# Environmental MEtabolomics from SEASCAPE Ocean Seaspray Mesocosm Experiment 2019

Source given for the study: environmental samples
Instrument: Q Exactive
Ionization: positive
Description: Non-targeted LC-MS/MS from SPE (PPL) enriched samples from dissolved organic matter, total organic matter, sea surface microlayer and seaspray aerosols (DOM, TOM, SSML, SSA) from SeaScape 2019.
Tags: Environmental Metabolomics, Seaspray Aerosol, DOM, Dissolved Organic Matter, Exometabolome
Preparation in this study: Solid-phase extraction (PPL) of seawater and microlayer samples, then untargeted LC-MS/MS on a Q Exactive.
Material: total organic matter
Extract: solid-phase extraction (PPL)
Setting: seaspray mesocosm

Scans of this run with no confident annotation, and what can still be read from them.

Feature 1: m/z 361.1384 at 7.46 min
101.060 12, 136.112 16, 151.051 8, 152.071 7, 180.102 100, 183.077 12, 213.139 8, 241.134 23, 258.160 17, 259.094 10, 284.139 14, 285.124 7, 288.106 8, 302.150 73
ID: Reads as metal adduct ion. (p = 0.54)

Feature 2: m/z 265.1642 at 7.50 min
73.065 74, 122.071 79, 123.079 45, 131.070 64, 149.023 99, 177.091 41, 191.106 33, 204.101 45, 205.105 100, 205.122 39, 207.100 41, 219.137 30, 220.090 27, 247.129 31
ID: Tentative composition C12H25O6+. This spectrum alone may not be enough to confirm it.

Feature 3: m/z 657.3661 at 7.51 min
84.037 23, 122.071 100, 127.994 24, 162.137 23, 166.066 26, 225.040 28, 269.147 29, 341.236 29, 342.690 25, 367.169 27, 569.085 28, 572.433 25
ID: Tentative composition C28H58NaO15+. Another ion of the same compound would help confirm this.

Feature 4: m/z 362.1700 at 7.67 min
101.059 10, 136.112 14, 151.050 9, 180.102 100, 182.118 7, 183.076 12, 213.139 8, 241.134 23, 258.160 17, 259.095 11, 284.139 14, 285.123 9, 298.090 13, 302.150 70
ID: Tentative composition C18H24N3O5+. (p = 0.64).
Annotated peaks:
101.059 C5H9O2+
136.112 C9H14N+
151.050 C7H7N2O2+
180.102 C10H14NO2+
182.118 C10H16NO2+
183.076 C8H11N2O3+
213.139 C14H17N2+
241.134 C15H17N2O+
258.160 C15H20N3O+
259.095 C13H13N3O3+•
284.139 C16H18N3O2+ loss of C2H6O3
285.123 C16H17N2O3+ loss of C2H7NO2
302.150 C16H20N3O3+ loss of C2H4O2

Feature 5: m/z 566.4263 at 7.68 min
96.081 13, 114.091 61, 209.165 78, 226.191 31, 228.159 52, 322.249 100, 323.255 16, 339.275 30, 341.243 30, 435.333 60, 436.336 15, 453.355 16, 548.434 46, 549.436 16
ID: Tentative composition C30H56N5O5+. (p = 0.64).
Annotated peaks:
96.081 C6H10N+
114.091 C6H12NO+
209.165 C12H21N2O+
226.191 C12H24N3O+
228.159 C12H22NO3+
322.249 C18H32N3O2+
339.275 C18H35N4O2+
341.243 C18H33N2O4+
435.333 C24H43N4O3+
453.355 C25H47N3O4+•
Ranked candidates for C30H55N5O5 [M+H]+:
O=C1CCCCCNC(=O)CCCCCNC(=O)CCCCCNC(=O)CCCCCNC(=O)CCCCCN1, p=0.11
N#CCCCCCNC(=O)CCCCCNC(=O)CCCCCNC(=O)CCCCCNC(=O)CCCCCO (in silico), p=0.07
not listed, p=0.82

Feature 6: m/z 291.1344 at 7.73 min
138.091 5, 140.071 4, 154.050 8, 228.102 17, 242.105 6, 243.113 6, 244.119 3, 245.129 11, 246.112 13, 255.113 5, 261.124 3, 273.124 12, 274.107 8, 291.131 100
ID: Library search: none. Formula: undetermined. Losses from the precursor: NH3 to 274.107, H2O to 273.124, CH3NO to 246.112, CH2O2 to 245.129. By mass alone: 154.050 C7H8NO3+, 140.071 C7H10NO2+, 138.091 C8H12NO+.

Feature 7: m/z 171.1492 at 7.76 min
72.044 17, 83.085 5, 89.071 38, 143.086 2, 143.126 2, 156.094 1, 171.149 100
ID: Ion C9H19N2O+, likely [M+H]+ of C9H18N2O; structure open. (p = 0.89).
Annotated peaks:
72.044 C3H6NO+ loss of C6H13N
83.085 C6H11+ loss of C3H8N2O
89.071 C3H9N2O+ loss of C6H10
171.149 C9H19N2O+ (precursor)
Ranked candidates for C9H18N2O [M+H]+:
3-Cyclohexyl-1,1-dimethylurea, CN(C)C(=O)NC1CCCCC1, p=0.28
not listed, p=0.72

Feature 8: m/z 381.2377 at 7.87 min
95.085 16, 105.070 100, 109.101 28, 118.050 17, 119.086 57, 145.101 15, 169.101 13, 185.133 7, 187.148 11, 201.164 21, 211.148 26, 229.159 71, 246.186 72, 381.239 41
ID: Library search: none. Candidate ion formulas, none certain: C20H33N2O5+ (score 0.74, explains 94%). If right, neutral C20H32N2O5, [M+H]+. If C20H33N2O5+: fragment formulas: 246.186 C16H24NO+, 229.159 C16H21O+, 201.164 C15H21+, 187.148 C14H19+, 185.133 C14H17+, 169.101 C13H13+, 145.101 C11H13+, 119.086 C9H11+, 118.050 C4H8NO3+, 109.101 C8H13+, 105.070 C8H9+, 95.085 C7H11+.

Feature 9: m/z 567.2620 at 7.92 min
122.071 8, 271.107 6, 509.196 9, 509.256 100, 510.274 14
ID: [M+Na]+ of C23H44O14; best candidate, uncertain: COC(=O)COCCOCCOCCOCCOCCOCCOCCOCCOCCOCC(=O)O. Likely class: Carboxylic acids and derivatives. Another ion of the same compound would help confirm this. (p = 0.57).
Annotated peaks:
509.256 C21H42NaO12+ loss of C2H2O2

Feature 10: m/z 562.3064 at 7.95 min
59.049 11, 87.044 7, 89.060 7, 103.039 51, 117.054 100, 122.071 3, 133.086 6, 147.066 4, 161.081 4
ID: [M+NH4]+ of C23H44O14; best candidate, uncertain: COC(=O)COCCOCCOCCOCCOCCOCCOCCOCCOCCOCC(=O)O. Likely class: Carboxylic acids and derivatives. (p = 0.63).
Annotated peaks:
59.049 C3H7O+
87.044 C4H7O2+
89.060 C4H9O2+
103.039 C4H7O3+
117.054 C5H9O3+
133.086 C6H13O3+
161.081 C7H13O4+
Ranked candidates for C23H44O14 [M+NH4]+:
COC(=O)COCCOCCOCCOCCOCCOCCOCCOCCOCCOCC(=O)O, p=0.63
not listed, p=0.37

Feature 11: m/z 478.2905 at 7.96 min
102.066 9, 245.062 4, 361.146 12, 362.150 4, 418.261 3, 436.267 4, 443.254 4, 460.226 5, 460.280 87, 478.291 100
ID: Ion C25H40N3O6+, likely [M+H]+ of C25H39N3O6; structure open. (p = 0.86).
Annotated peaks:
102.066 C3H8N3O+
443.254 C25H35N2O5+ loss of H2O + NH3
460.280 C25H38N3O5+ loss of H2O
478.291 C25H40N3O6+ (precursor)

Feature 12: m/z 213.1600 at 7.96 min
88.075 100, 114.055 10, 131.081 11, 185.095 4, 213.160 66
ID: [M+H]+ of C11H20N2O2; best candidate, uncertain: N-cyclohexylmorpholine-4-carboxamide, O=C(NC1CCCCC1)N1CCOCC1. Likely class: Oxazinanes. (p = 0.53).
Annotated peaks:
88.075 C4H10NO+
114.055 C5H8NO2+ loss of C6H13N
131.081 C5H11N2O2+ loss of C6H10
213.160 C11H21N2O2+ (precursor)
Ranked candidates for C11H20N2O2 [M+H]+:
N-cyclohexylmorpholine-4-carboxamide, O=C(NC1CCCCC1)N1CCOCC1, p=0.53
not listed, p=0.47

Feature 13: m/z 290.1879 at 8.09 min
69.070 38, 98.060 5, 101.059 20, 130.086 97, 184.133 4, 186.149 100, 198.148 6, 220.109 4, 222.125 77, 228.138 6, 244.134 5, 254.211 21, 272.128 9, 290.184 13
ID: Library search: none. Candidate ion formulas, none certain: C14H29NO3P+ (score 0.63, explains 80%). If right, neutral C14H28NO3P, [M+H]+. If C14H29NO3P+: main product ions: 222.125 C9H21NO3P+, 220.109 C9H19NO3P+, 69.070 C5H9+. Losses from the precursor: C5H8 to 222.125.

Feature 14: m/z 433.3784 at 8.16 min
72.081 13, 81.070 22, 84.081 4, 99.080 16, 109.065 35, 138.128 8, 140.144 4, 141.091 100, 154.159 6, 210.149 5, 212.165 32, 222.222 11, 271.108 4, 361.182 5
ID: Tentative composition C27H49N2O2+. (p = 0.73).
Annotated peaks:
72.081 C4H10N+
81.070 C6H9+
99.080 C6H11O+
109.065 C7H9O+
138.128 C9H16N+
141.091 C8H13O2+
154.159 C10H20N+
210.149 C12H20NO2+
212.165 C12H22NO2+
222.222 C15H28N+

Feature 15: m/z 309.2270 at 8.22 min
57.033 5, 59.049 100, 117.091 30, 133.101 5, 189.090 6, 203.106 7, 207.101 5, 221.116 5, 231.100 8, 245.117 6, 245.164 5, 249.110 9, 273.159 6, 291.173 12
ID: [M+H]+ of C15H32O6; best candidate, uncertain: PPG (5), CC(O)COC(C)COC(C)COC(C)COC(C)CO. Likely class: Organooxygen compounds. (p = 0.52).
Annotated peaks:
57.033 C3H5O+
59.049 C3H7O+
117.091 C6H13O2+
133.101 C10H13+
Ranked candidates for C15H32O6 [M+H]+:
PPG (5), CC(O)COC(C)COC(C)COC(C)COC(C)CO, p=0.52
CC(O)COC(C)COCC(C)OCC(C)OCC(C)O, p=0.06
not listed, p=0.42

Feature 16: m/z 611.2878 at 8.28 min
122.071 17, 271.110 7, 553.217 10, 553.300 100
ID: Composition C25H48NaO15+; not identified further. Another ion of the same compound would help confirm this.

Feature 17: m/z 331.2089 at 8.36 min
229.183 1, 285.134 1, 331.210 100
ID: Composition C15H32NaO6+; not identified further. Another ion of the same compound would help confirm this.

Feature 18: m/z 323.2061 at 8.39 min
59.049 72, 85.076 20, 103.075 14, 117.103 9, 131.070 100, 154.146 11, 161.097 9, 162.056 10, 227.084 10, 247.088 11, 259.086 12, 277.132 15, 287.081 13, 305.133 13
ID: Ion C15H31O7+, likely [M+H]+ of C15H30O7; structure open. Likely class: Organooxygen compounds. A better scan would help confirm this. (p = 0.92).
Annotated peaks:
59.049 C3H7O+
103.075 C5H11O2+
131.070 C6H11O3+
161.097 C11H13O+
Ranked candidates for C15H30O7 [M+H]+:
CC(O)COC(C)COC(C)COC(C)COC(C)C(=O)O (in silico), p=0.15
CC(O)COC(C)COC(C)COC(C)COCCC(=O)O, p=0.03
not listed, p=0.82

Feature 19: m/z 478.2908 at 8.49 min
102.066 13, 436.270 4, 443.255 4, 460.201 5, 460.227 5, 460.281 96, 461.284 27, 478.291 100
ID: Ion C25H40N3O6+, likely [M+H]+ of C25H39N3O6; structure open. (p = 0.88).
Annotated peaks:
102.066 C3H8N3O+
443.255 C25H35N2O5+ loss of H2O + NH3
460.281 C25H38N3O5+ loss of H2O
478.291 C25H40N3O6+ (precursor)

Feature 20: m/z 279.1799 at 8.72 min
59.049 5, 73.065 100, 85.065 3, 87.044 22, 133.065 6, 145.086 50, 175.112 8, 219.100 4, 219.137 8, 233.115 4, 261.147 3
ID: Ion C13H27O6+, likely [M+H]+ of C13H26O6; structure open. (p = 0.86).
Annotated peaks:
59.049 C3H7O+
73.065 C4H9O+
87.044 C4H7O2+
133.065 C9H9O+
145.086 C7H13O3+
175.112 C12H15O+

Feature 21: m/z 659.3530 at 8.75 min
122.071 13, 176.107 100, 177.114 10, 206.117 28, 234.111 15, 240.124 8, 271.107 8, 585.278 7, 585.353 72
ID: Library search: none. Formula: undetermined. Losses from the precursor: C2H2O3 to 585.353. By mass alone: 122.071 C6H8N3+.

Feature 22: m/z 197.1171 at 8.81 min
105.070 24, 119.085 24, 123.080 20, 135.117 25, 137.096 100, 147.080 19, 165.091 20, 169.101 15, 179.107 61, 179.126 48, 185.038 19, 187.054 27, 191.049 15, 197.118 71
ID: Ion C11H17O3+, likely [M+H]+ of C11H16O3; structure open. (p = 0.74).
Annotated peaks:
105.070 C8H9+ loss of C3H8O3
119.085 C9H11+ loss of C2H6O3
123.080 C8H11O+ loss of C3H6O2
135.117 C10H15+ loss of CH2O3
137.096 C9H13O+ loss of C2H4O2
147.080 C10H11O+ loss of CH6O2
165.091 C10H13O2+ loss of CH4O
179.107 C11H15O2+ loss of H2O
197.118 C11H17O3+ (precursor)

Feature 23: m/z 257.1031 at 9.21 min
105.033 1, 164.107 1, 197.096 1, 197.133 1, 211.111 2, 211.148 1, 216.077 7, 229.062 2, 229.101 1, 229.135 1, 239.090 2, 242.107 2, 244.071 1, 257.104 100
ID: Composition C13H13N4O2+; not identified further. A better scan would help confirm this.

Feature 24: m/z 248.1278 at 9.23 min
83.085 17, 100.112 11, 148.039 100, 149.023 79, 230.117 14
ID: Likely 2-(cyclohexylcarbamoyl)benzoic acid, O=C(O)c1ccccc1C(=O)NC1CCCCC1 (C14H17NO3, [M+H]+). (p = 0.76).
Annotated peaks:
83.085 C6H11+
100.112 C6H14N+
148.039 C8H6NO2+
149.023 C8H5O3+ loss of C6H13N
230.117 C14H16NO2+ loss of H2O
Ranked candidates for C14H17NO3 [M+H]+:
2-(cyclohexylcarbamoyl)benzoic acid, O=C(O)c1ccccc1C(=O)NC1CCCCC1, p=0.76
not listed, p=0.24

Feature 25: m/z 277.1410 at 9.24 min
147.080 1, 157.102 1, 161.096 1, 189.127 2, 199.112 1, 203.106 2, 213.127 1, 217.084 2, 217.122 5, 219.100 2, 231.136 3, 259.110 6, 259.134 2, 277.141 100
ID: Tentative composition C14H22NaO4+. A better scan would help confirm this. (p = 0.79).
Annotated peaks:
147.080 C10H11O+
157.102 C12H13+
161.096 C11H13O+
189.127 C13H17O+ loss of CH5NaO3
199.112 C14H15O+ loss of H7NaO3
203.106 C13H15O2+ loss of CH7NaO2
217.122 C14H17O2+ loss of H5NaO2
219.100 C11H16NaO3+ loss of C3H6O
231.136 C13H20NaO2+ loss of CH2O2
277.141 C14H22NaO4+ (precursor)

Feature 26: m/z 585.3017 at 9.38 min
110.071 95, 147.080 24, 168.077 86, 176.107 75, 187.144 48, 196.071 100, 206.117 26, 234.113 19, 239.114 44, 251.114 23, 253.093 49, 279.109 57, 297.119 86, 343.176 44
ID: Ion C29H41N6O7+, likely [M+H]+ of C29H40N6O7; structure open. Likely class: Peptidomimetics. (p = 0.85).
Annotated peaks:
110.071 C5H8N3+
147.080 C10H11O+
168.077 C7H10N3O2+
176.107 C11H14NO+
187.144 C9H19N2O2+
196.071 C8H10N3O3+
206.117 C12H16NO2+
234.113 C13H16NO3+
239.114 C10H15N4O3+
251.114 C11H15N4O3+
253.093 C10H13N4O4+
279.109 C12H15N4O4+
297.119 C12H17N4O5+

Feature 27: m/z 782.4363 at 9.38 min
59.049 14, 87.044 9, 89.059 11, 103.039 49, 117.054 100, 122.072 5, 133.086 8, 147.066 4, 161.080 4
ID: [M+NH4]+ of C33H64O19; best candidate, uncertain: COC(=O)COCCOCCOCCOCCOCCOCCOCCOCCOCCOCCOCCOCCOCCOCCOCC(=O)O. Likely class: Carboxylic acids and derivatives. (p = 0.66).
Annotated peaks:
59.049 C3H7O+
87.044 C4H7O2+
89.059 C4H9O2+
103.039 C4H7O3+
117.054 C5H9O3+
133.086 C6H13O3+
147.066 C6H11O4+
Ranked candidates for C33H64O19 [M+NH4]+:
COC(=O)COCCOCCOCCOCCOCCOCCOCCOCCOCCOCCOCCOCCOCCOCCOCC(=O)O, p=0.66
not listed, p=0.34

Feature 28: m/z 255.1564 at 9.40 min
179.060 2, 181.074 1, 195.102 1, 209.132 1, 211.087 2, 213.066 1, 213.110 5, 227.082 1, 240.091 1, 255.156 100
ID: Tentative composition C12H24NaO4+.

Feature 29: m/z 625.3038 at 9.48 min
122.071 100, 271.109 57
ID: Tentative composition C26H50NaO15+. Another ion of the same compound would help confirm this. (p = 0.71)
